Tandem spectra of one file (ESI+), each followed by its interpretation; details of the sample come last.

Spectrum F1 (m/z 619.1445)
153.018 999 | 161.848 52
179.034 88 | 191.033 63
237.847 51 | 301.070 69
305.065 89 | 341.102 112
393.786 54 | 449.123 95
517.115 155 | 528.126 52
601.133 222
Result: C32H27O13+; most likely C32H26O13 as [M+H]+. No structure assigned. (p = 0.87). RT = 602 s.
Peak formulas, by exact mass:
- 153.018 C7H5O4+
- 191.033 C10H7O4+
- 301.070 C16H13O6+
- 305.065 C15H13O7+
- 601.133 C32H25O12+ loss of H2O

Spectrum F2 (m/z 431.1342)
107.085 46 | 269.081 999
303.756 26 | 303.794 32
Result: Ion formula probably C22H23O9+. A better scan would help confirm this. (p = 0.79). RT = 604 s.
Peak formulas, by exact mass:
- 107.085 C8H11+
- 269.081 C16H13O4+

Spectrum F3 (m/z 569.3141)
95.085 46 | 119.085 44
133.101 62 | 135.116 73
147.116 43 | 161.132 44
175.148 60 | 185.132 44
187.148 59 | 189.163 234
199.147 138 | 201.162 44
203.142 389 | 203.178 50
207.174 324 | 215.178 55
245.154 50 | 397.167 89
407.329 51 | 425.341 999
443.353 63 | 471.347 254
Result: C30H49O8S+; most likely C30H48O8S as [M+H]+. No structure assigned. (p = 0.88). RT = 605 s.
Peak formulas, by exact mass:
- 95.085 C7H11+
- 119.085 C9H11+
- 133.101 C10H13+
- 135.116 C10H15+
- 147.116 C11H15+
- 161.132 C12H17+
- 175.148 C13H19+
- 185.132 C14H17+
- 187.148 C14H19+
- 189.163 C14H21+
- 199.147 C15H19+
- 201.162 C15H21+
- 203.142 C14H19O+
- 203.178 C15H23+
- 207.174 C14H23O+
- 215.178 C16H23+
- 397.167 C20H29O6S+
- 407.329 C29H43O+
- 425.341 C29H45O2+

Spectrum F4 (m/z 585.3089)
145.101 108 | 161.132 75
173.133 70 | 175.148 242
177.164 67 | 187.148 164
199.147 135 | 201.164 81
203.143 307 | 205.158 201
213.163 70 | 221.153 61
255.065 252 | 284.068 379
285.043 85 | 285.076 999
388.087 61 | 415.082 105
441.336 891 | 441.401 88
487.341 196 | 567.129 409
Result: Ion formula probably C30H49O9S+. (p = 0.54). RT = 608 s.
Peak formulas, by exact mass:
- 145.101 C11H13+
- 161.132 C12H17+
- 173.133 C13H17+
- 175.148 C13H19+
- 177.164 C13H21+
- 187.148 C14H19+
- 199.147 C15H19+
- 201.164 C15H21+
- 203.143 C14H19O+
- 205.158 C14H21O+
- 213.163 C16H21+
- 221.153 C14H21O2+
- 255.065 C15H11O4+
- 284.068 C16H12O5+•
- 441.336 C29H45O3+
- 487.341 C30H47O5+ loss of H2O4S

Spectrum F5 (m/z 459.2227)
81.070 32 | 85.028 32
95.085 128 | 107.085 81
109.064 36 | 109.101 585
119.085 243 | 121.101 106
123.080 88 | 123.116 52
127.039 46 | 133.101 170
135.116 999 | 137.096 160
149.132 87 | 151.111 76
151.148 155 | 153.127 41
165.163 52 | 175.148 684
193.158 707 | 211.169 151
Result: [M+H]+ of C22H34O10; a weak lead is CC1=CC(=O)CC(C)(C)C1CCC(C)OC1OC(COC(=O)CC(=O)O)C(O)C(O)C1O or something close to it. Likely class: Fatty Acyls. (p = 0.69). RT = 608 s.
Peak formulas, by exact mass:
- 95.085 C7H11+
- 107.085 C8H11+
- 109.101 C8H13+
- 119.085 C9H11+
- 121.101 C9H13+
- 123.080 C8H11O+
- 123.116 C9H15+
- 127.039 C6H7O3+
- 133.101 C10H13+
- 135.116 C10H15+
- 137.096 C9H13O+
- 149.132 C11H17+
- 151.111 C10H15O+
- 151.148 C11H19+
- 153.127 C10H17O+
- 165.163 C12H21+
- 175.148 C13H19+
- 193.158 C13H21O+
- 211.169 C13H23O2+
Candidates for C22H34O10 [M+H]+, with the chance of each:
- 69% CC1=CC(=O)CC(C)(C)C1CCC(C)OC1OC(COC(=O)CC(=O)O)C(O)C(O)C1O
- 31% none of these

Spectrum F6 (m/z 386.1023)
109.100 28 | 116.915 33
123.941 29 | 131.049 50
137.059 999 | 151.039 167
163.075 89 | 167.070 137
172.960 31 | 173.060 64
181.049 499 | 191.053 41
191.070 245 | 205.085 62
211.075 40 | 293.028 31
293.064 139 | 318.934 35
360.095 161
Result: By mass alone: 167.070 C9H11O3+, 137.059 C8H9O2+. Candidate ion formulas, none certain: C15H20N3O7S+, score 0.19. RT = 610 s

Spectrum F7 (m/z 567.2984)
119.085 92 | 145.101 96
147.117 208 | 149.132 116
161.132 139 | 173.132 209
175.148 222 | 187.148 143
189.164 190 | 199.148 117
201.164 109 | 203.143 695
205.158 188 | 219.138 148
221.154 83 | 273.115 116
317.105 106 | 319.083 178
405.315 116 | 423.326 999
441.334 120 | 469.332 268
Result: C30H47O8S+; most likely C30H46O8S as [M+H]+. No structure assigned. (p = 0.70). RT = 610 s.
Peak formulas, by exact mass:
- 119.085 C9H11+
- 145.101 C11H13+
- 147.117 C11H15+
- 149.132 C11H17+
- 161.132 C12H17+
- 173.132 C13H17+
- 175.148 C13H19+
- 187.148 C14H19+
- 189.164 C14H21+
- 199.148 C15H19+
- 201.164 C15H21+
- 203.143 C14H19O+
- 205.158 C14H21O+
- 219.138 C14H19O2+
- 273.115 C13H21O4S+
- 319.083 C13H19O7S+
- 441.334 C29H45O3+

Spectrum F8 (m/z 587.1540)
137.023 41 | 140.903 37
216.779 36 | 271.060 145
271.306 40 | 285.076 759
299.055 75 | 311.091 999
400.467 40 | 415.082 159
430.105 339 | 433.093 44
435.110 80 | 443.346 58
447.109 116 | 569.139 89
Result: Ion formula probably C32H27O11+. A better scan would help confirm this. RT = 611 s

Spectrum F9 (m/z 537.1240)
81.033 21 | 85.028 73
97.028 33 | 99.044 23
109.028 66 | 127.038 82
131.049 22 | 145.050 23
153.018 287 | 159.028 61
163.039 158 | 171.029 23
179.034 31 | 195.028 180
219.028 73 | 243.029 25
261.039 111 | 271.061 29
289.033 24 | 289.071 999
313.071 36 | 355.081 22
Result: [M+H]+ of C24H24O14; a weak lead is O=C(O)CC(=O)OCC1OC(Oc2cc(O)c3c(c2)OC(c2ccc(O)c(O)c2)CC3=O)C(O)C(O)C1O or something close to it. Likely class: Flavonoids. (p = 0.53). RT = 613 s.
Peak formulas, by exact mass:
- 85.028 C4H5O2+
- 109.028 C6H5O2+
- 127.038 C6H7O3+
- 153.018 C7H5O4+
- 159.028 C6H7O5+
- 163.039 C9H7O3+
- 195.028 C9H7O5+
- 219.028 C11H7O5+
- 261.039 C13H9O6+
- 289.071 C15H13O6+
Candidates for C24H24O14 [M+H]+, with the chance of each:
- 38% O=C(O)CC(=O)OCC1OC(Oc2cc(O)c3c(c2)OC(c2ccc(O)c(O)c2)CC3=O)C(O)C(O)C1O
- 6% O=C(O)CC(=O)OCC1OC(Oc2cc(O)cc3c2C(=O)CC(c2ccc(O)c(O)c2)O3)C(O)C(O)C1O (in silico)
- 56% none of these

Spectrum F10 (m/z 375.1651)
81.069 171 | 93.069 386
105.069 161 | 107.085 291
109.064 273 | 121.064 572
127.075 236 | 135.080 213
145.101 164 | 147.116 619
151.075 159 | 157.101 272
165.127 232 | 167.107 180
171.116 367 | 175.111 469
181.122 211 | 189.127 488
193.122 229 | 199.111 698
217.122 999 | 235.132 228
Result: [M+H]+ of C17H26O9; a weak lead is CC(CC=CCC(C)C(CC(=O)O)OC(=O)CC(=O)O)C(O)CC(=O)O or something close to it. (p = 0.67). RT = 615 s.
Peak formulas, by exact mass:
- 81.069 C6H9+
- 93.069 C7H9+
- 105.069 C8H9+
- 107.085 C8H11+
- 109.064 C7H9O+
- 121.064 C8H9O+
- 127.075 C7H11O2+
- 135.080 C9H11O+
- 145.101 C11H13+
- 147.116 C11H15+
- 151.075 C9H11O2+
- 157.101 C12H13+
- 165.127 C11H17O+
- 167.107 C10H15O2+
- 171.116 C13H15+
- 175.111 C12H15O+
- 181.122 C11H17O2+
- 189.127 C13H17O+
- 193.122 C12H17O2+
- 199.111 C14H15O+
- 217.122 C14H17O2+
- 235.132 C14H19O3+
Candidates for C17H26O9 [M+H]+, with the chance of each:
- 67% CC(CC=CCC(C)C(CC(=O)O)OC(=O)CC(=O)O)C(O)CC(=O)O
- 3% CC(O)(O)C1CC(=O)C(CCCCCCC(=O)OCC(=O)O)C1C(=O)O
- 30% none of these

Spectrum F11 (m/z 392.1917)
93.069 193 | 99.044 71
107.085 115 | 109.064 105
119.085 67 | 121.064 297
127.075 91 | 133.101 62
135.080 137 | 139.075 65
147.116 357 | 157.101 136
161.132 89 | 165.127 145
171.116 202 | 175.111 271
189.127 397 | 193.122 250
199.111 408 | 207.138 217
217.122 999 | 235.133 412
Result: Likely CC(CC=CCC(C)C(CC(=O)O)OC(=O)CC(=O)O)C(O)CC(=O)O or a close isomer (C17H26O9, [M+NH4]+). (p = 0.73). RT = 615 s.
Peak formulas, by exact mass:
- 93.069 C7H9+
- 99.044 C5H7O2+
- 107.085 C8H11+
- 109.064 C7H9O+
- 119.085 C9H11+
- 121.064 C8H9O+
- 127.075 C7H11O2+
- 133.101 C10H13+
- 135.080 C9H11O+
- 139.075 C8H11O2+
- 147.116 C11H15+
- 157.101 C12H13+
- 161.132 C12H17+
- 165.127 C11H17O+
- 171.116 C13H15+
- 175.111 C12H15O+
- 189.127 C13H17O+
- 193.122 C12H17O2+
- 199.111 C14H15O+
- 207.138 C13H19O2+
- 217.122 C14H17O2+
- 235.133 C14H19O3+
Candidates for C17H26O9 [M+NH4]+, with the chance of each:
- 73% CC(CC=CCC(C)C(CC(=O)O)OC(=O)CC(=O)O)C(O)CC(=O)O
- 27% none of these

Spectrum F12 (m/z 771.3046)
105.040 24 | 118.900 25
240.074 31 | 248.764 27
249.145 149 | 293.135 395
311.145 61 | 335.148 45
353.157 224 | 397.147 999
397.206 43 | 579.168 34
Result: Ion formula probably C34H52NaO18+. (p = 0.77). RT = 617 s.
Peak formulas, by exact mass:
- 249.145 C13H22NaO3+
- 293.135 C14H22NaO5+
- 311.145 C14H24NaO6+
- 335.148 C18H23O6+
- 353.157 C16H26NaO7+
- 397.147 C17H26NaO9+
- 397.206 C17H33O10+

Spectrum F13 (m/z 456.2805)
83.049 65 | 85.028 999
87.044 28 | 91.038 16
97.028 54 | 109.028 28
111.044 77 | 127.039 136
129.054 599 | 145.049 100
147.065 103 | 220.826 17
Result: [M+NH4]+ of C20H38O10; a weak lead is CCCCCCCCOC1OC(COC2OC(C)C(O)C(O)C2O)C(O)C(O)C1O or something close to it. Likely class: Fatty Acyls. (p = 0.51). RT = 619 s.
Peak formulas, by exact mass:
- 83.049 C5H7O+
- 85.028 C4H5O2+
- 97.028 C5H5O2+
- 111.044 C6H7O2+
- 127.039 C6H7O3+
- 129.054 C6H9O3+
- 145.049 C6H9O4+
- 147.065 C6H11O4+
Candidates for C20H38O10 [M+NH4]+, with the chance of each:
- 17% CCCCCCCCOC1OC(COC2OC(C)C(O)C(O)C2O)C(O)C(O)C1O
- 5% CCCCCCCCOC1OC(CO)C(O)C(O)C1OC1OC(C)C(O)C(O)C1O
- 5% CCCCCCCCOC1OC(CO)C(OC2OC(C)C(O)C(O)C2O)C(O)C1O
- 4% CCCCCCCCOC1OC(CO)C(O)C(OC2OC(C)C(O)C(O)C2O)C1O
- 69% none of these

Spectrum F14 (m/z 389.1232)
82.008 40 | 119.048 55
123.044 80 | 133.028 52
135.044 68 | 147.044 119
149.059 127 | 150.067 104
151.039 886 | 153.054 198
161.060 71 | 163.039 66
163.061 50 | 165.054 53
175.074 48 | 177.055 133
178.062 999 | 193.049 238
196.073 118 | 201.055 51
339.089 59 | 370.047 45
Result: C20H21O8+; most likely C20H20O8 as [M+H]+. No structure assigned. (p = 0.84). RT = 621 s.
Peak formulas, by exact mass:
- 119.048 C8H7O+
- 123.044 C7H7O2+
- 133.028 C8H5O2+
- 135.044 C8H7O2+
- 147.044 C9H7O2+
- 149.059 C9H9O2+
- 150.067 C9H10O2+•
- 151.039 C8H7O3+
- 153.054 C8H9O3+
- 161.060 C10H9O2+
- 163.039 C9H7O3+
- 165.054 C9H9O3+
- 177.055 C10H9O3+
- 178.062 C10H10O3+•
- 193.049 C10H9O4+
- 196.073 C10H12O4+•
Candidates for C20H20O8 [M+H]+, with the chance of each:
- 14% COc1cc(C2Oc3cc(C=CC=O)cc(OC)c3OC2CO)cc(O)c1O
- 86% none of these

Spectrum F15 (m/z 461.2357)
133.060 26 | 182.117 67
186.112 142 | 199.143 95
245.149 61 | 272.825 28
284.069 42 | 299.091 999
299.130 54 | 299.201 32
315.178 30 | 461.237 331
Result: Composition C20H38NaO10+; not identified further. This ion alone may not settle the call. Some main peaks are unassigned, so the spectrum may be mixed. RT = 622 s

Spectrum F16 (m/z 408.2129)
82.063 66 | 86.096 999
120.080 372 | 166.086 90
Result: Ion formula probably C20H30N3O6+. (p = 0.62). RT = 622 s.
Peak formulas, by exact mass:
- 86.096 C5H12N+
- 120.080 C8H10N+
- 166.086 C9H12NO2+
Candidates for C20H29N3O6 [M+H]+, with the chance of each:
- 7% CC(C)CC(NC(=O)CCC(N)C(=O)O)C(=O)NC(Cc1ccccc1)C(=O)O (in silico)
- 4% Leu-Glu-Phe, CC(C)CC(N)C(=O)NC(CCC(=O)O)C(=O)NC(Cc1ccccc1)C(=O)O
- 89% none of these

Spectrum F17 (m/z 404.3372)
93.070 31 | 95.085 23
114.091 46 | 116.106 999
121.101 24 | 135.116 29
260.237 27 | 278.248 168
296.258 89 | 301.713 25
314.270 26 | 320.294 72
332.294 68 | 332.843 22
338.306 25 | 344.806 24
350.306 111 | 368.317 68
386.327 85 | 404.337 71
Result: C22H46NO5+; most likely C22H45NO5 as [M+H]+. No structure assigned. (p = 0.80). RT = 624 s.
Peak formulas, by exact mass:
- 114.091 C6H12NO+
- 116.106 C6H14NO+
- 320.294 C21H38NO+ loss of CH8O4
- 332.294 C22H38NO+ loss of H8O4
- 404.337 C22H46NO5+ precursor

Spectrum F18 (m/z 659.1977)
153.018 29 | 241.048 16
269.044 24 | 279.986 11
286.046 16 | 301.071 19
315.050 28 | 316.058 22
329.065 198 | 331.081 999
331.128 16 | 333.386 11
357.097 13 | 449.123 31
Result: Ion formula probably C32H35O15+. This ion alone may not settle the call. (p = 0.63). RT = 625 s.
Peak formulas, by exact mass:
- 329.065 C17H13O7+
- 331.081 C17H15O7+

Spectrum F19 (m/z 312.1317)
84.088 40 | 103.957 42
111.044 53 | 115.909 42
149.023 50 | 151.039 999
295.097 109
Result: Ion formula probably C19H19O4+. The selected precursor is its M+1 isotope peak. (p = 0.86). RT = 627 s

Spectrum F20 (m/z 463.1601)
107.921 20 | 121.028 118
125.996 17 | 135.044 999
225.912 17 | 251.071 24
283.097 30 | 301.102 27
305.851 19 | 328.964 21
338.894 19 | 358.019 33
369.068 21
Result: Ion formula probably C23H27O10+. (p = 0.83). RT = 628 s.
Peak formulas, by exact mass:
- 121.028 C7H5O2+
- 135.044 C8H7O2+

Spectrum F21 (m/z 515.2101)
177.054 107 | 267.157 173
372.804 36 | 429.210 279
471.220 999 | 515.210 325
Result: C22H36NaO12+; most likely C22H36O12 as [M+Na]+. No structure assigned. RT = 629 s

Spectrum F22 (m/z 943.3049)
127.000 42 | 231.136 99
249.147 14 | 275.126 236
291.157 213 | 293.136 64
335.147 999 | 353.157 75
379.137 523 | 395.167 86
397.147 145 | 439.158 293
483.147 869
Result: Ion formula probably C40H56NaO24+. (p = 0.70). RT = 632 s.
Peak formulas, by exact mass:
- 127.000 C3H4NaO4+
- 231.136 C13H20NaO2+
- 293.136 C16H21O5+
- 379.137 C19H23O8+
- 397.147 C19H25O9+
- 439.158 C21H27O10+

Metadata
Organism: Sorghum bicolor
MS platform: Orbitrap Fusion
Study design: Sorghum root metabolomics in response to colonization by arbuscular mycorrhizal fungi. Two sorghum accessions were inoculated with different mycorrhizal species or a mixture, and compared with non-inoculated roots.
Sample metadata: material: root; strain: accession PI29; method: HSS T3 reversed-phase LC, positive ESI, Orbitrap Fusion
Study: Sorghum Root Metabolomics
Keywords: Sorghum, root, plant
Repository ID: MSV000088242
